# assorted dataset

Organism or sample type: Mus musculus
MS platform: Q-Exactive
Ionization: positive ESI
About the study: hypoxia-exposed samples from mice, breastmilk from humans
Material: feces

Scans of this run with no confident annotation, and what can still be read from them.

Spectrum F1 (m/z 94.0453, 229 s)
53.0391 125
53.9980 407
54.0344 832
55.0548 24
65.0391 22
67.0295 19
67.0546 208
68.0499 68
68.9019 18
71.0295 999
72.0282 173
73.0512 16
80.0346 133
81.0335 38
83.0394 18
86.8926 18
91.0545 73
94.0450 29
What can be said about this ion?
No annotation.

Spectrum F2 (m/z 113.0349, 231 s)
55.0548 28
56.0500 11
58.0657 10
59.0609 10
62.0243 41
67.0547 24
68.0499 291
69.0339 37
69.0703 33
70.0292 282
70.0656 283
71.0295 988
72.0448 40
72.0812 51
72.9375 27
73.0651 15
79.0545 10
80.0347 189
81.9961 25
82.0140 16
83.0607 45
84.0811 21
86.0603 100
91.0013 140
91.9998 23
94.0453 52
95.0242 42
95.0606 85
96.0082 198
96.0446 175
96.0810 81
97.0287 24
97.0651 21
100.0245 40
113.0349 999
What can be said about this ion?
Precursor loses NH3 to 96.0082, HNCO to 70.0292. Ion formula C4H5N2O2+; adduct and structure open. Much of the strong signal is not assigned to this ion.

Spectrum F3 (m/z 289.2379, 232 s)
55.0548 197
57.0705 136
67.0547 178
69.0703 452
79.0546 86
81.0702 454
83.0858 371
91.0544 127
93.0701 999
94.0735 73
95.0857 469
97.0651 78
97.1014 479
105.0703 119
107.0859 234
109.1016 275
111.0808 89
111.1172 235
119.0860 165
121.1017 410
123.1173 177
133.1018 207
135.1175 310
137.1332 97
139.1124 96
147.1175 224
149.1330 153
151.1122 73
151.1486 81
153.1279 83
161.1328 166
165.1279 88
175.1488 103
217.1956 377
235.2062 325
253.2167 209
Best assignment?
Precursor loses 2 H2O to 253.2167, 3 H2O to 235.2062. Ion C16H33O4+, likely [M+H]+ of C16H32O4; structure open. Likely class: Fatty Acyls.
Structure candidates for C16H32O4 [M+H]+, most likely first: 0.13 10,16-dihydroxyhexadecanoic acid, O=C(O)CCCCCCCCC(O)CCCCCCO | 0.05 9,16-dihydroxy-palmitic acid, O=C(O)CCCCCCCC(O)CCCCCCCO | 0.03 11,16-dihydroxyhexadecanoic acid, O=C(O)CCCCCCCCCC(O)CCCCCO | 0.79 not listed

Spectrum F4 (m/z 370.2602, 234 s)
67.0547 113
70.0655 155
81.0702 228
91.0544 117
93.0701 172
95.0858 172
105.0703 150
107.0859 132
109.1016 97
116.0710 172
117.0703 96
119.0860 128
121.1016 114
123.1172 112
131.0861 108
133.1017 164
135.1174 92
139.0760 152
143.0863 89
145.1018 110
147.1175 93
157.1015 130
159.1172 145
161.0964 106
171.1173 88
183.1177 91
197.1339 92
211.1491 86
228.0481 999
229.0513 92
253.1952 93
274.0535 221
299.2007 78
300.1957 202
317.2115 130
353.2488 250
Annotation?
Ion formula C20H36NO5+; adduct and structure open.

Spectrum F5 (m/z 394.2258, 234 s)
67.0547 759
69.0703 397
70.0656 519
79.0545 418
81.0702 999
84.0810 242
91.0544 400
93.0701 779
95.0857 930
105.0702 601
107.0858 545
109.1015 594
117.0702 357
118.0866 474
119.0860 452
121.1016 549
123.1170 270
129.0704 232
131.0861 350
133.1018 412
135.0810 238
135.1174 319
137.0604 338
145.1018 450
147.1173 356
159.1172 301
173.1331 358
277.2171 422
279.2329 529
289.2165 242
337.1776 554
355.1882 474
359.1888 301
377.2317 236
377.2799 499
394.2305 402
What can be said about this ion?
Precursor loses H2O + NH3 to 359.1888. Ion formula C18H36NO6S+; adduct and structure open. A better scan would help confirm this.

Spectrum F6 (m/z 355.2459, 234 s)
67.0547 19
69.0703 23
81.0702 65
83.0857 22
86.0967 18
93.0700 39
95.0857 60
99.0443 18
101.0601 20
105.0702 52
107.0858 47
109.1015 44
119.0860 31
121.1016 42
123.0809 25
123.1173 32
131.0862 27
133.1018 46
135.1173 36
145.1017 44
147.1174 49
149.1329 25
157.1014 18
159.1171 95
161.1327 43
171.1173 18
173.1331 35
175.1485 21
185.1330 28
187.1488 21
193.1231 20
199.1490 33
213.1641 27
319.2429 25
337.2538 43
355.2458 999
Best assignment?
Low-mass fragments fit 159.1171 C12H15+, 147.1174 C11H15+, 105.0702 C8H9+, 95.0857 C7H11+, 81.0702 C6H9+.

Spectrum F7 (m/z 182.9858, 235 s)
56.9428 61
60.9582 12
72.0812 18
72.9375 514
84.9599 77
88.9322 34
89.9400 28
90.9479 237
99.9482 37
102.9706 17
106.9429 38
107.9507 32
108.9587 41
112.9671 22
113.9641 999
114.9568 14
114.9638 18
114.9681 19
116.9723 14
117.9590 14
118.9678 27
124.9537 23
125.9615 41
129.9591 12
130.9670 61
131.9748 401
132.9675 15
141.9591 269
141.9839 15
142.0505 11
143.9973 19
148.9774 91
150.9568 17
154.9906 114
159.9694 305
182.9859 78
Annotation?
Likely inorganic or metal-containing ion.

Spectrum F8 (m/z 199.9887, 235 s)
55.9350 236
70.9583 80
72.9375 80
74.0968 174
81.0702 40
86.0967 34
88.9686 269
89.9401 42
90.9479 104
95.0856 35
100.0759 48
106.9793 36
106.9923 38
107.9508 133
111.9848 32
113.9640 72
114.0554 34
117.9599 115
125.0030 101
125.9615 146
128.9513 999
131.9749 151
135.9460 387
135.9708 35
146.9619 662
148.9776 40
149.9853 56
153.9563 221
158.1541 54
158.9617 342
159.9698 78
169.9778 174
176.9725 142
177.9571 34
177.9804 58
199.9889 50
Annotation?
Likely inorganic or metal-containing ion.
